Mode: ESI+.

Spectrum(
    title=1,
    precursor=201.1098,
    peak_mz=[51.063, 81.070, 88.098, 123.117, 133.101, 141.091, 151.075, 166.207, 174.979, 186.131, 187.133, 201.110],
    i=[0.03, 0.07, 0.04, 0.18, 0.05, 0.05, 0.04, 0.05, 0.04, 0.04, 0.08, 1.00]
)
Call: Best ion formula, uncertain: C8H18NaO4+. The call may need more than this one scan. RT = 1793 s

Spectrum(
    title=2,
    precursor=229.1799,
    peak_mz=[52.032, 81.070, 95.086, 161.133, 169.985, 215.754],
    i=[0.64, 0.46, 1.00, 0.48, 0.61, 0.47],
    ion=["", "C6H9+ loss of C7H16O3", "C7H11+ loss of C6H14O3", "C12H17+ loss of CH8O3", "", ""]
)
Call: Likely formula C13H24O3 ([M+H]+, ion C13H25O3+). RT = 1806 s

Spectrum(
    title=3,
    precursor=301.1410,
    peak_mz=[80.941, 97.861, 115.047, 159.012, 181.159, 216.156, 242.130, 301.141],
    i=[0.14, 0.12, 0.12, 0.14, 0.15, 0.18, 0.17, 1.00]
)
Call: Ion formula C16H22NaO4+; adduct and structure open. Another ion of the same compound would help confirm this. RT = 1809 s

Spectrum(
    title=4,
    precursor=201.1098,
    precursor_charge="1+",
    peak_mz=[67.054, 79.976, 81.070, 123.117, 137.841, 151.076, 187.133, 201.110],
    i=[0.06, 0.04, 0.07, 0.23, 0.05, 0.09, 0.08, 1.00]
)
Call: Best ion formula, uncertain: C8H18NaO4+. The call may need more than this one scan. RT = 1877 s

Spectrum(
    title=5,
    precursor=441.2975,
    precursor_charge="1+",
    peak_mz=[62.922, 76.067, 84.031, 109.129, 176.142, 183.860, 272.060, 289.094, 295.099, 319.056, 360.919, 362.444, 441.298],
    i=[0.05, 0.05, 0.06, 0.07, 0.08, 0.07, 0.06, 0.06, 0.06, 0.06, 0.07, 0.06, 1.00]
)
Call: Ion formula C26H42NaO4+; adduct and structure open. Another ion of the same compound would help confirm this. RT = 1808 s

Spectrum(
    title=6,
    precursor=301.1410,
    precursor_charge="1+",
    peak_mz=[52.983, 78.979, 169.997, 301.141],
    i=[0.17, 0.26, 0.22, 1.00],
    ion=["", "C2NaO2+", "", "precursor"]
)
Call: Likely formula C16H22O4 ([M+Na]+, ion C16H22NaO4+). Likely class: Benzene and substituted derivatives. Another ion of the same compound would help confirm this. RT = 1831 s

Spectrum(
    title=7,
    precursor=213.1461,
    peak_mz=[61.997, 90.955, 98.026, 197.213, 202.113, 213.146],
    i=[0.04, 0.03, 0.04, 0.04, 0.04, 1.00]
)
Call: Ion formula C10H22NaO3+; adduct and structure open. Another ion of the same compound would help confirm this. RT = 1803 s

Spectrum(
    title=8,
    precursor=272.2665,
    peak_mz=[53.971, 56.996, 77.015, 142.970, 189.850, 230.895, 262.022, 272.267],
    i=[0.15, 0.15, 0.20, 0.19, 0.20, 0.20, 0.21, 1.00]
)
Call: Best ion formula, uncertain: C17H35O2+. What was isolated is the M+1 isotope of that ion. RT = 1817 s

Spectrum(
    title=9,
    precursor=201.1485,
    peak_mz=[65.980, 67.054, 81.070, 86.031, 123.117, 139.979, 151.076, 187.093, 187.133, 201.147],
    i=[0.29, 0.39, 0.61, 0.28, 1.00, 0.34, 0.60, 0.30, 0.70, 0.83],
    ion=["", "C5H7+ loss of C6H14O3", "C6H9+ loss of C5H12O3", "", "C9H15+ loss of C2H6O3", "", "", "", "C10H19O3+ loss of CH2", "precursor"]
)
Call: Likely formula C11H20O3 ([M+H]+, ion C11H21O3+). RT = 1778 s

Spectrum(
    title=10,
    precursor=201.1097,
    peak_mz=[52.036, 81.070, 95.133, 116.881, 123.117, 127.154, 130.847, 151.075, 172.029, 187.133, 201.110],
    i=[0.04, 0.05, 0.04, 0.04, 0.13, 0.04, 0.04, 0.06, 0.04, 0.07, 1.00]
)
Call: Best ion formula, uncertain: C8H18NaO4+. The call may need more than this one scan. RT = 1771 s

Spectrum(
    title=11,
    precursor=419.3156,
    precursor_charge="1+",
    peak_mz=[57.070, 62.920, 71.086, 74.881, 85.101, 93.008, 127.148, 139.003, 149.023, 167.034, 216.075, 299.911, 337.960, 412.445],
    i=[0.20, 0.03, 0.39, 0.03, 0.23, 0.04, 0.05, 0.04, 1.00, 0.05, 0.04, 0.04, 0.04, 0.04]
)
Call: Formula candidates: C26H43O4+ 0.82. Top candidate: [M+H]+ of C26H42O4. Assuming C26H43O4+: main product ions: 167.034 C8H7O4+, 149.023 C8H5O3+, 127.148 C9H19+, 85.101 C6H13+, 71.086 C5H11+, 57.070 C4H9+. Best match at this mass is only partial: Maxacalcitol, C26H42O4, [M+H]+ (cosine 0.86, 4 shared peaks). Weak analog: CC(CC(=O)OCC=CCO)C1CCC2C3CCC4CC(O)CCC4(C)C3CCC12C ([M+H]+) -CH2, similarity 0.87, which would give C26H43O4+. RT = 1817 s

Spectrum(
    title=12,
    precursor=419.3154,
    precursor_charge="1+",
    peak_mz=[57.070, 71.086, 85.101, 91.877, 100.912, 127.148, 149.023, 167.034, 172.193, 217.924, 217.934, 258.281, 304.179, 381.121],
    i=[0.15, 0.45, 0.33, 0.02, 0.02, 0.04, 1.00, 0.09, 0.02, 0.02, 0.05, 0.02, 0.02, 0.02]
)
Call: Formula candidates: C26H43O4+ 0.81. Top candidate: [M+H]+ of C26H42O4. Assuming C26H43O4+: assigned ions: 167.034 C8H7O4+, 149.023 C8H5O3+, 127.148 C9H19+, 85.101 C6H13+, 71.086 C5H11+, 57.070 C4H9+. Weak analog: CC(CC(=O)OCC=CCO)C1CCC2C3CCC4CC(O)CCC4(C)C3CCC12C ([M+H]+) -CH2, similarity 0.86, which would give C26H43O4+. RT = 1881 s

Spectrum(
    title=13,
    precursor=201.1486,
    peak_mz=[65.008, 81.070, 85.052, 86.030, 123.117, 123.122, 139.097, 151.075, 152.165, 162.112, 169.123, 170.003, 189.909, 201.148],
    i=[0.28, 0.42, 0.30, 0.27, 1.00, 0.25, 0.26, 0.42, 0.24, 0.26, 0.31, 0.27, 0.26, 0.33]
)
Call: Best ion formula, uncertain: C11H21O3+. RT = 1822 s

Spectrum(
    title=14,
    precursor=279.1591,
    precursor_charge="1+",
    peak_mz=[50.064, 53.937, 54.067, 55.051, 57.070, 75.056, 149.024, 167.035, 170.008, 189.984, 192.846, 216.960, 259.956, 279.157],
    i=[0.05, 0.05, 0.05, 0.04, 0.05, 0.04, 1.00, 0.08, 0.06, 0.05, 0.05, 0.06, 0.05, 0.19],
    ion=["", "", "", "", "C4H9+", "", "C8H5O3+ loss of C8H18O", "C8H7O4+ loss of C8H16", "", "", "", "", "", "precursor"]
)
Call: Likely formula C16H22O4 ([M+H]+, ion C16H23O4+). Likely class: Benzene and substituted derivatives. RT = 1837 s.
Candidates for C16H22O4 [M+H]+, with the chance of each: Dibutyl phthalate, CCCCOC(=O)c1ccccc1C(=O)OCCCC 0.17; Diisobutyl phthalate, CC(C)COC(=O)c1ccccc1C(=O)OCC(C)C 0.13; Octyl hydrogen phthalate, CCCCCCCCOC(=O)c1ccccc1C(=O)O 0.10; something else 0.60

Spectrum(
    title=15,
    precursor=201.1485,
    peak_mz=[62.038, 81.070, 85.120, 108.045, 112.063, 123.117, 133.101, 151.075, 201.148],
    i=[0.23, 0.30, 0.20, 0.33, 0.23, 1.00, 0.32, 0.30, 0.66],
    ion=["", "C6H9+ loss of C5H12O3", "", "", "", "C9H15+ loss of C2H6O3", "C10H13+ loss of CH8O3", "", "precursor"]
)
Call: Best ion formula, uncertain: C11H21O3+. RT = 1801 s

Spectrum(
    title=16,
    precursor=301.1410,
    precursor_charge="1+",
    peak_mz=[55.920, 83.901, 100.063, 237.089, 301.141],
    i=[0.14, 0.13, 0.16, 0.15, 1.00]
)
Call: Ion formula C16H22NaO4+; adduct and structure open. Another ion of the same compound would help confirm this. RT = 1873 s

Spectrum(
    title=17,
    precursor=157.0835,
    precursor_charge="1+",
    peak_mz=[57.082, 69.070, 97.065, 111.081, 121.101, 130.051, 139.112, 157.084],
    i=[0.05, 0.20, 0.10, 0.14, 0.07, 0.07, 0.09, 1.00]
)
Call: Best ion formula, uncertain: C6H14NaO3+. The call may need more than this one scan. RT = 1877 s

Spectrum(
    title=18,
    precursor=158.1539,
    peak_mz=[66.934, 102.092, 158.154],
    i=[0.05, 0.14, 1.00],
    ion=["", "C5H12NO+ loss of C4H8", "precursor"]
)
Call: Likely formula C9H19NO ([M+H]+, ion C9H20NO+). A better scan would help confirm this. RT = 1784 s

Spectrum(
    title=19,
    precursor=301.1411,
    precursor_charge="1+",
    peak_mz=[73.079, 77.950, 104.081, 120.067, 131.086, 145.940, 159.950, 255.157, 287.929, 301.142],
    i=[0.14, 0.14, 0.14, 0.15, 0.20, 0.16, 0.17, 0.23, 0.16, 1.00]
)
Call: Ion formula C16H22NaO4+; adduct and structure open. Another ion of the same compound would help confirm this. RT = 1787 s

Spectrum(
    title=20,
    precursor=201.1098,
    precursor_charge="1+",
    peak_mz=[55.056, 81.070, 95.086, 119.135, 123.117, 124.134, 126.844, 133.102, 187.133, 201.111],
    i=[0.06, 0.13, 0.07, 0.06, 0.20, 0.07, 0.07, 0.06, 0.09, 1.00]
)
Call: Best ion formula, uncertain: C8H18NaO4+. The call may need more than this one scan. RT = 1836 s

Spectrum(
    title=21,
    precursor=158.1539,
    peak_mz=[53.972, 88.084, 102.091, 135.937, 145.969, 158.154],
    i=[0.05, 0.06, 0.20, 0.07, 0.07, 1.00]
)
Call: Likely formula C9H19NO ([M+H]+, ion C9H20NO+). RT = 1887 s

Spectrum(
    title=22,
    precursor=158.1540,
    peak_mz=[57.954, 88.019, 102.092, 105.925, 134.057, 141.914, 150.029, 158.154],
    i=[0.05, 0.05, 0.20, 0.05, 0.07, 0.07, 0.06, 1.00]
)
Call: Likely formula C9H19NO ([M+H]+, ion C9H20NO+). RT = 1859 s

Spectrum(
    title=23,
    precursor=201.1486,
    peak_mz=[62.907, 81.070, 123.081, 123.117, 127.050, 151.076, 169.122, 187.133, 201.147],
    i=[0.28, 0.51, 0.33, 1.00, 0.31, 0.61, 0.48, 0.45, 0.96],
    ion=["", "C6H9+ loss of C5H12O3", "C8H11O+ loss of C3H10O2", "C9H15+ loss of C2H6O3", "", "", "C10H17O2+ loss of CH4O", "C10H19O3+ loss of CH2", "precursor"]
)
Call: Likely formula C11H20O3 ([M+H]+, ion C11H21O3+). RT = 1846 s

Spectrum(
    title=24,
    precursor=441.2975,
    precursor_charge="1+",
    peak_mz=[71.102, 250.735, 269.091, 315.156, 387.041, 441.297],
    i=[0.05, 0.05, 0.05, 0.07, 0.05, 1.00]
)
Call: Ion formula C26H42NaO4+; adduct and structure open. Another ion of the same compound would help confirm this. RT = 1829 s

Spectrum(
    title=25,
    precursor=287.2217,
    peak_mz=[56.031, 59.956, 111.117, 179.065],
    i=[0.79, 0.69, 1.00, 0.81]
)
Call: Likely formula C16H30O4 ([M+H]+, ion C16H31O4+). RT = 1765 s

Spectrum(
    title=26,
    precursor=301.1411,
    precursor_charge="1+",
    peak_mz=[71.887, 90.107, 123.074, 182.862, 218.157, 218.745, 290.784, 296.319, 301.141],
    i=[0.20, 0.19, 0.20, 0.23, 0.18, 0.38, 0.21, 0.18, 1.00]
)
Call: Ion formula C16H22NaO4+; adduct and structure open. Another ion of the same compound would help confirm this. RT = 1851 s

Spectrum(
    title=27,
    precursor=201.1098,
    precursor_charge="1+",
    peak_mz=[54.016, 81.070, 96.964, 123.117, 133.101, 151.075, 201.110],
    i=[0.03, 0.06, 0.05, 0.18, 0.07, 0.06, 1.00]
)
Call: Best ion formula, uncertain: C8H18NaO4+. A better scan would help confirm this. RT = 1814 s

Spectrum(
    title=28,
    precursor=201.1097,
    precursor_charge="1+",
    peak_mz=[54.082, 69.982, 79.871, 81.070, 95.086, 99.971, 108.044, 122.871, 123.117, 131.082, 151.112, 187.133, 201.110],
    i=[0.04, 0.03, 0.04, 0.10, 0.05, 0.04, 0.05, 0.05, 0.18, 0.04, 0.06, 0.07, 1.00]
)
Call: Best ion formula, uncertain: C8H18NaO4+. The call may need more than this one scan. RT = 1856 s

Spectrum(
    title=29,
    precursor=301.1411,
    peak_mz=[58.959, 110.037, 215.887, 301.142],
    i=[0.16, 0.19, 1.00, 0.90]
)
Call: Ion formula C16H22NaO4+; adduct and structure open. Another ion of the same compound would help confirm this. RT = 1767 s

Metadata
Source given for the study: environmental samples
Study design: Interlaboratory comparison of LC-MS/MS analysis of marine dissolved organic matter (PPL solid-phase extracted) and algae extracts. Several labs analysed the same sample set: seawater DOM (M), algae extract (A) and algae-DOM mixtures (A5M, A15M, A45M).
Method: laboratory 24
Material: marine dissolved organic matter, PPL extract
Extract: PPL solid-phase extraction
Study: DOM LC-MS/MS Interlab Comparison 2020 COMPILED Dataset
